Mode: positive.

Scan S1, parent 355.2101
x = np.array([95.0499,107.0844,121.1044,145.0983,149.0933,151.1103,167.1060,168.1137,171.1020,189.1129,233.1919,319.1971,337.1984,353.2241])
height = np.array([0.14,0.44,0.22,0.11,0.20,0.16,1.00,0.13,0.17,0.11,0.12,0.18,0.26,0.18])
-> Best ion formula, uncertain: C19H31O6+. A better scan would help confirm this. Estimated probability 0.80. Retention time: 4.5 min.
Peak assignments: 107.0844 C8H11+; 151.1103 C10H15O+; 167.1060 C10H15O2+; 171.1020 C9H15O3+; 337.1984 C19H29O5+ (loss of H2O)

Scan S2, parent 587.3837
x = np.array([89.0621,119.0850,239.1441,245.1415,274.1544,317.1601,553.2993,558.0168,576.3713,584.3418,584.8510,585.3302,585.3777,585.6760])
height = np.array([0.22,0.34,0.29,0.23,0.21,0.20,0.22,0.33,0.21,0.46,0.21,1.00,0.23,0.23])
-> Small ions: 119.0850 C9H11+. Retention time: 4.3 min.

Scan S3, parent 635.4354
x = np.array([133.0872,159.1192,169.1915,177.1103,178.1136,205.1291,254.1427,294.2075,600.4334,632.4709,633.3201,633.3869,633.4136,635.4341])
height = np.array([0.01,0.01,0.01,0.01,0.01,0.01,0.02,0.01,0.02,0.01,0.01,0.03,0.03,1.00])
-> Best ion formula, uncertain: C31H64NaO11+. This ion alone may not settle the call. Retention time: 6.0 min.

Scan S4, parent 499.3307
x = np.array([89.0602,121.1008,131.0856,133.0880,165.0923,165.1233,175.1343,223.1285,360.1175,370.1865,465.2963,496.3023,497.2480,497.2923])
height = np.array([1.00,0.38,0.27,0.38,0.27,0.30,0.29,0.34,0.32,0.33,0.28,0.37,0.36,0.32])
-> Small ions: 131.0856 C10H11+, 121.1008 C9H13+, 89.0602 C4H9O2+. Retention time: 4.2 min.

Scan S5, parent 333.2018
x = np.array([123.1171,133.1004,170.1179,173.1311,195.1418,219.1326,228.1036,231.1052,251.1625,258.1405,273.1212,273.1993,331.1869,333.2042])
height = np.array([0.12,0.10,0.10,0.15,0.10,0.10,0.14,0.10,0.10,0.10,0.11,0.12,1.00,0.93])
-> Tentative formulas, best first: C15H29N2O6+ (41% of fragment height). If right, neutral C15H28N2O6, [M+H]+. If C15H29N2O6+: assigned ions: 219.1326 C9H19N2O4+, 173.1311 C13H17+, 170.1179 C9H16NO2+, 133.1004 C10H13+, 123.1171 C9H15+. Retention time: 4.5 min.

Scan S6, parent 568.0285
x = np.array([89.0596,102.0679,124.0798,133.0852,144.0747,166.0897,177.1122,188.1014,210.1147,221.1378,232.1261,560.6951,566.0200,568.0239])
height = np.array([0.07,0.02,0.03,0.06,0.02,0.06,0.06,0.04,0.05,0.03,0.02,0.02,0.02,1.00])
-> Small ions: 89.0596 C4H9O2+. Retention time: 7.8 min.

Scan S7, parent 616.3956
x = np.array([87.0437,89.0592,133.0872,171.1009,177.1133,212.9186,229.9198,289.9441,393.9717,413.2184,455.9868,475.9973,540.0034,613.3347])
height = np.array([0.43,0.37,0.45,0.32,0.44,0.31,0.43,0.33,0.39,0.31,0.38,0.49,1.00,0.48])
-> Small ions: 171.1009 C9H15O3+, 89.0592 C4H9O2+, 87.0437 C4H7O2+. Retention time: 4.9 min.

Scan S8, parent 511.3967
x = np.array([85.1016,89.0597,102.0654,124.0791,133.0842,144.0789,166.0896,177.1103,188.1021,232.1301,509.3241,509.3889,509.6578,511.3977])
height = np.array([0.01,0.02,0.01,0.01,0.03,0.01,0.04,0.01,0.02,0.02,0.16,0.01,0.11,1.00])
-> Small ions: 102.0654 C3H8N3O+, 89.0597 C4H9O2+. Retention time: 7.9 min.

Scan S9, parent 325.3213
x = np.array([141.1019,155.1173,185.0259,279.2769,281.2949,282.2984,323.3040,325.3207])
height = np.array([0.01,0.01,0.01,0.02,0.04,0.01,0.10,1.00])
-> C20H41N2O+; most likely C20H40N2O as [M+H]+. No structure assigned. Retention time: 5.7 min.

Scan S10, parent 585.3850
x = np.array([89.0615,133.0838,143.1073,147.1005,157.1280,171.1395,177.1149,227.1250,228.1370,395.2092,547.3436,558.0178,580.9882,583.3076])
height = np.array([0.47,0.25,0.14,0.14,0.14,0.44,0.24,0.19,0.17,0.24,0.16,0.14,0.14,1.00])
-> Best ion formula, uncertain: C28H57O12+. Some main peaks are unassigned, so the spectrum may be mixed. Retention time: 4.8 min.

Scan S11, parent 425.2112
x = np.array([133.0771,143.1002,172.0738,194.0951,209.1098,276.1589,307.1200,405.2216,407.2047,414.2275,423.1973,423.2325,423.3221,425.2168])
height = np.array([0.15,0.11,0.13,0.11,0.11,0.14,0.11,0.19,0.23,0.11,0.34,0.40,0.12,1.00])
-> Unassigned. Retention time: 4.2 min.

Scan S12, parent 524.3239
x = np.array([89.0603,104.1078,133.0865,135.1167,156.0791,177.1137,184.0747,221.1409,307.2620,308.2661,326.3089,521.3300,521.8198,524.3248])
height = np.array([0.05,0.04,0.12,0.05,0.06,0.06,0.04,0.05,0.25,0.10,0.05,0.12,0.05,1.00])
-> Small ions: 135.1167 C10H15+. Retention time: 5.9 min.

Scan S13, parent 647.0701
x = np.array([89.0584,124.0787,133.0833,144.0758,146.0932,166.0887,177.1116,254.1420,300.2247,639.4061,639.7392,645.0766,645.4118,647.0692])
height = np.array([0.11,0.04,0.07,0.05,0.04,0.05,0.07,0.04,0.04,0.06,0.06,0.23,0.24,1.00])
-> Small ions: 144.0758 C5H10N3O2+. Retention time: 7.2 min.

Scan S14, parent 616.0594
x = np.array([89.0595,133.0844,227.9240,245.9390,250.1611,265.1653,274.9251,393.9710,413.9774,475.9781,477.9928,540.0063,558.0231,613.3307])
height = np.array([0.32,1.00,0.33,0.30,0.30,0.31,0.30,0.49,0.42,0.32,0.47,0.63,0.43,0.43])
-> Small ions: 89.0595 C4H9O2+. Retention time: 4.9 min.

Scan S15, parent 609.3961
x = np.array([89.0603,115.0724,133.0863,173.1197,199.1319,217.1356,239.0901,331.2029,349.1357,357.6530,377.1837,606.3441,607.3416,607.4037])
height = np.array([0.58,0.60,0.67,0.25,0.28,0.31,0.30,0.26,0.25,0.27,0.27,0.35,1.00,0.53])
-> Best ion formula, uncertain: C34H57O9+. A better scan would help confirm this. Retention time: 4.3 min.

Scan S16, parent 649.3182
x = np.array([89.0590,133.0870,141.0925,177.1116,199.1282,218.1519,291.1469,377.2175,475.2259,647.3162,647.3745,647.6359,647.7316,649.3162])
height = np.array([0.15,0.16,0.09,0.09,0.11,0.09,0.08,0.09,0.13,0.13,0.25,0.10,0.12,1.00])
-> Small ions: 89.0590 C4H9O2+. Retention time: 5.3 min.

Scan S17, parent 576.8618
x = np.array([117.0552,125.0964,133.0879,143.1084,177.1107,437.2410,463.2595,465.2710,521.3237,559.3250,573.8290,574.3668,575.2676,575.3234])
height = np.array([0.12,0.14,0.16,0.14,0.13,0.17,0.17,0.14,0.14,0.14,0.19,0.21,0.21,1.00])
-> Small ions: 125.0964 C8H13O+. Retention time: 4.3 min.

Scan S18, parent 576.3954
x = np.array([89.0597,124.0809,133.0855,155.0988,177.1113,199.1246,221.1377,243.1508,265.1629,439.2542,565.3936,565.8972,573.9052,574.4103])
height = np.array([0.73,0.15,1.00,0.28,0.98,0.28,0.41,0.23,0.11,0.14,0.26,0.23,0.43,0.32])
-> Small ions: 133.0855 C6H13O3+, 89.0597 C4H9O2+. Retention time: 8.0 min.

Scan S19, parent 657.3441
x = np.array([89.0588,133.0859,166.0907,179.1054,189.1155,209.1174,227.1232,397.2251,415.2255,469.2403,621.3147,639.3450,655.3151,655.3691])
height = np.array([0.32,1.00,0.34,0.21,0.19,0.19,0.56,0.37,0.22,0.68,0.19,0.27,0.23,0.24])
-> Small ions: 133.0859 C6H13O3+, 89.0588 C4H9O2+. Retention time: 5.2 min.

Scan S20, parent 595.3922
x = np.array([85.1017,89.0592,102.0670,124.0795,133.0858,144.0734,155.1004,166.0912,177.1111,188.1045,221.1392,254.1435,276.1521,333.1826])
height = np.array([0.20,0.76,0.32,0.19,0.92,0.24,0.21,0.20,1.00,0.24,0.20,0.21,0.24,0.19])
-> Small ions: 133.0858 C6H13O3+, 89.0592 C4H9O2+. Retention time: 7.2 min.

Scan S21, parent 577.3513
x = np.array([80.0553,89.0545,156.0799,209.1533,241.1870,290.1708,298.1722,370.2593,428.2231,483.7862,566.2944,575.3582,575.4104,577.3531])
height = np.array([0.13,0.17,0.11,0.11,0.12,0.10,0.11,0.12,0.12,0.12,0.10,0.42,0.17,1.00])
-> Small ions: 156.0799 C11H10N+. Retention time: 5.8 min.

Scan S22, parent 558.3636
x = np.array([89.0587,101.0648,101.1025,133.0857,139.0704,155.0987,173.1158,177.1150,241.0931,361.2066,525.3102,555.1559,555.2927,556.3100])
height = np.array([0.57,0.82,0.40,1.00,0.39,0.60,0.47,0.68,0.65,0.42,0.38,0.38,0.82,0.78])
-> Best ion formula, uncertain: C29H52NO9+. Some main peaks are unassigned, so the spectrum may be mixed. Retention time: 4.6 min.

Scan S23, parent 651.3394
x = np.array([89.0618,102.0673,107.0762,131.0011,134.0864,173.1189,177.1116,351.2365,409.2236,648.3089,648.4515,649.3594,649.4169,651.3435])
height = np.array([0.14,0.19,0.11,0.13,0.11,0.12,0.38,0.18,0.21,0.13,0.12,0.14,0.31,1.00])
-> No confident match or formula. Retention time: 5.1 min.

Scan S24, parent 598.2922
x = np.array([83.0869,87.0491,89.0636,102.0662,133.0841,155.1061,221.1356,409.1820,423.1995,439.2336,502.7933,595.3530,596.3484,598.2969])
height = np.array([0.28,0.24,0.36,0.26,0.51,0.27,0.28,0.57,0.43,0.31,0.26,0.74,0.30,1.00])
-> Small ions: 155.1061 C9H15O2+. Retention time: 4.7 min.

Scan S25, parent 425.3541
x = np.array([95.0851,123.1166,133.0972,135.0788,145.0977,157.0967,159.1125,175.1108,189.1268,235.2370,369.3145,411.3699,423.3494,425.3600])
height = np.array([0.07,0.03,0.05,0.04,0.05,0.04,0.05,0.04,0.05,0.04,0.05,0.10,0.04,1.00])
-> Small ions: 159.1125 C7H15N2O2+, 157.0967 C7H13N2O2+, 133.0972 C5H13N2O2+, 123.1166 C9H15+, 95.0851 C7H11+. Retention time: 8.4 min.

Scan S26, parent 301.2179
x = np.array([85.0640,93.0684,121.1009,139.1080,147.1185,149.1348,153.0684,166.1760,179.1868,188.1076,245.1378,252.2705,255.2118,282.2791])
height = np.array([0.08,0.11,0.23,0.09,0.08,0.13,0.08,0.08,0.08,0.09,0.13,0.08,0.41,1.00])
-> Mass differences fit CH2O2 to 255.2118. Small ions: 121.1009 C9H13+. Retention time: 5.6 min.

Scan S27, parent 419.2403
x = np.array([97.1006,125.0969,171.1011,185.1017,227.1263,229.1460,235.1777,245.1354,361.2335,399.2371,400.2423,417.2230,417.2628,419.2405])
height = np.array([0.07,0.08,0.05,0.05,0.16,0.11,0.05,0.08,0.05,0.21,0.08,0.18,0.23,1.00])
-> Small ions: 171.1011 C9H15O3+, 97.1006 C7H13+. Retention time: 4.5 min.

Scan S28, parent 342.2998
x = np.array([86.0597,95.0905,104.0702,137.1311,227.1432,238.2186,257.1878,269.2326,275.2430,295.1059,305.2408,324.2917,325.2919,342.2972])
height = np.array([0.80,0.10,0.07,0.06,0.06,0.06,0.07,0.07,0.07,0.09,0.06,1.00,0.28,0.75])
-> Best ion formula, uncertain: C20H40NO3+. A better scan would help confirm this. Retention time: 6.9 min.

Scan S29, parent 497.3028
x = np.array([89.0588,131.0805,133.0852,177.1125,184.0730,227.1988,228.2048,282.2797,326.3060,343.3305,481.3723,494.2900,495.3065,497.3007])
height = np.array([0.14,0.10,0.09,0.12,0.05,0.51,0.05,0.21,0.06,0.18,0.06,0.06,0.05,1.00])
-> Small ions: 131.0805 C5H11N2O2+, 89.0588 C4H9O2+. Retention time: 6.0 min.
